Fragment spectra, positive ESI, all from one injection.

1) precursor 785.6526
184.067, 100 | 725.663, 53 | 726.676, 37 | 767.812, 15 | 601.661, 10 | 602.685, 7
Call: Tentative composition C45H90N2O6P+. Much of the strong signal is not assigned to this ion. Eluted at 60.6 min.

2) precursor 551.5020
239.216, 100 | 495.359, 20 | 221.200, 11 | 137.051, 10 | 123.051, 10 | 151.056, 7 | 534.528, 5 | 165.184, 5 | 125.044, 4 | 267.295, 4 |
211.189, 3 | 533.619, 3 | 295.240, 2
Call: The ion is C35H67O4+. A better scan would help confirm this. Much of the strong signal is not assigned to this ion. Eluted at 60.6 min.

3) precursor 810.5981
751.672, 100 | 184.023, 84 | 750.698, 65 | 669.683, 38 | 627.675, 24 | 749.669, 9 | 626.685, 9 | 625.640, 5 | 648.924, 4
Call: Tentative composition C46H85NO8P+. Much of the strong signal is not assigned to this ion. Eluted at 60.3 min.

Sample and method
Source: Homo sapiens
MS platform: LTQ Orbitrap Velos
Time: 12 h
Method: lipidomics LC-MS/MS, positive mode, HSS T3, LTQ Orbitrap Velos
Treatment: icMERS-CoV infection
Material: primary lung fibroblasts
Data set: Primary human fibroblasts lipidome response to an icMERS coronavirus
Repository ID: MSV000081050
